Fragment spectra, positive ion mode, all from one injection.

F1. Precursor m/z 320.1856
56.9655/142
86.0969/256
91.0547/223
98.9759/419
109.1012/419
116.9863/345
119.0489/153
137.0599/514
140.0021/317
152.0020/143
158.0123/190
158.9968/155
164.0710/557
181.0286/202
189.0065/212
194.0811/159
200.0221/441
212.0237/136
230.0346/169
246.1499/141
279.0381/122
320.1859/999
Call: Likely formula C18H25NO4 ([M+H]+, ion C18H26NO4+). Energy setting: 27.5.

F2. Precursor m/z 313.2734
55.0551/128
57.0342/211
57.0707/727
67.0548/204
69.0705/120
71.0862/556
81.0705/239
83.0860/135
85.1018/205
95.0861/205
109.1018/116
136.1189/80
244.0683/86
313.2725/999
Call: Low-mass fragments fit 109.1018 C8H13+, 95.0861 C7H11+, 85.1018 C6H13+, 83.0860 C6H11+, 81.0705 C6H9+, 71.0862 C5H11+, 69.0705 C5H9+, 67.0548 C5H7+, 57.0342 C3H5O+. Formula: undetermined. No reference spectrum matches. Energy setting: 27.5.

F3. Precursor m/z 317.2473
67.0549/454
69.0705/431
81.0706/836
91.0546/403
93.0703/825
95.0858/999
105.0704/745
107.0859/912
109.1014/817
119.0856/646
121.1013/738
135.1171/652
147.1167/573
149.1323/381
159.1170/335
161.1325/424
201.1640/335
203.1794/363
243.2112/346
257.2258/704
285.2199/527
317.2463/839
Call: Losses from the precursor: C2H4O2 to 257.2258. Candidate ion formulas, none certain: C21H33O2+ (score 0.82, explains 86%). If C21H33O2+: main product ions: 243.2112 C18H27+, 203.1794 C15H23+, 201.1640 C15H21+, 161.1325 C12H17+, 159.1170 C12H15+, 149.1323 C11H17+, 147.1167 C11H15+, 135.1171 C10H15+, 121.1013 C9H13+, 119.0856 C9H11+, 109.1014 C8H13+, 107.0859 C8H11+, 105.0704 C8H9+, 95.0858 C7H11+, 93.0703 C7H9+, 91.0546 C7H7+, 81.0706 C6H9+, 69.0705 C5H9+, 67.0549 C5H7+. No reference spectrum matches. Energy setting: 27.5.

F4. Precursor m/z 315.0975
56.9655/133
61.0115/73
70.0657/275 C4H8N+
72.0814/124
84.0448/157 C4H6NO+
84.0814/154
86.0968/266
91.0548/70 C7H7+
91.9722/76
122.0599/108 C7H8NO+
152.9120/80
158.0134/80
197.0602/87 C13H9O2+
200.0030/78
203.1280/90
227.9072/74
237.0656/359 C14H9N2O2+ (loss of C2H6O3)
270.0766/177 C15H12NO4+ (loss of CH3NO)
297.0875/584 C16H13N2O4+ (loss of H2O)
315.0976/999 C16H15N2O5+ precursor
Call: Tentative composition C16H15N2O5+. Estimated probability 0.70. Energy setting: 27.5.

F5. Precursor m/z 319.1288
65.0392/171 C5H5+
67.0549/169 C5H7+
70.0660/175 C4H8N+
72.0814/158 C4H10N+
91.0548/393 C7H7+
92.0500/435 C6H6N+
95.0497/67 C6H7O+
106.0294/61 C6H4NO+
107.0495/69 C7H7O+
119.0495/153 C8H7O+
120.0444/258 C7H6NO+
137.0597/999 C8H9O2+
138.0548/246 C7H8NO2+
166.0506/63 C8H8NO3+
242.0813/54 C14H12NO3+ (loss of C2H7NO2)
255.1117/60
256.0959/210
273.1240/89 C15H17N2O3+ (loss of CH2O2)
284.0910/65
301.1171/53
302.1021/655
319.1279/125 C16H19N2O5+ precursor
Call: Likely formula C16H18N2O5 ([M+H]+, ion C16H19N2O5+). Estimated probability 0.72. Energy setting: 27.5.

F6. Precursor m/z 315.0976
56.9655/44
69.0702/74 C5H9+
70.0657/300 C4H8N+
72.0815/58
84.0449/86 C4H6NO+
84.0813/154
86.0969/146
116.0707/84
179.0860/80 C14H11+
207.0806/178 C15H11O+
209.0708/114 C13H9N2O+
235.0756/59
237.0660/398 C14H9N2O2+ (loss of C2H6O3)
252.1015/148
255.0767/155 C14H11N2O3+ (loss of C2H4O2)
256.0842/530 C14H12N2O3+•
265.0605/999 C15H9N2O3+ (loss of CH6O2)
279.9360/61
290.7198/55
297.0849/315
297.1177/92
Call: Tentative composition C16H15N2O5+. Estimated probability 0.88. Energy setting: 27.5.

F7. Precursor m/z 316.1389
58.0658/21
69.0342/34
70.0659/74 C4H8N+
72.0814/30
81.0342/21
84.0814/62 C5H10N+
85.0290/56 C4H5O2+
91.0547/292 C7H7+
95.0606/22
97.0291/37
119.0493/146 C8H7O+
137.0598/999 C8H9O2+
144.0657/20
154.0863/104 C8H12NO2+
162.0762/28
164.0707/48 C9H10NO2+
165.0747/24
178.0868/39
280.1182/31
298.1285/266 C14H20NO6+ (loss of H2O)
316.1384/87 C14H22NO7+ precursor
Call: [M+H]+ of C14H21NO7; a weak lead is NCCc1ccc(O)c(OC2OC(CO)C(O)C(O)C2O)c1 or something close to it. Likely class: Organooxygen compounds. Estimated probability 0.51. Energy setting: 27.5.
Possible structures for C14H21NO7 [M+H]+ (probability): NCCc1ccc(O)c(OC2OC(CO)C(O)C(O)C2O)c1: 34%; none of these: 66%

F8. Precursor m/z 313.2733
53.0030/76 C3HO+
55.0550/146 C4H7+
57.0344/299 C3H5O+
57.0707/798 C4H9+
67.0550/158 C5H7+
69.0705/141 C5H9+
71.0863/545 C5H11+
81.0706/197 C6H9+
83.0862/162 C6H11+
85.1016/271 C6H13+
95.0861/287 C7H11+
109.1016/130 C8H13+
123.1171/61 C9H15+
213.9983/44
313.2732/999 C19H37O3+ precursor
Call: Probably MG 16:0, C19H38O4, as [M+H-H2O]+. Estimated probability 0.83. Energy setting: 27.5.

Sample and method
Study organism: Marchantia polymorpha
MS platform: Q Exactive
Project: Reference metabolome of Marchantia polymorpha, several tissues, redundant spectra removed
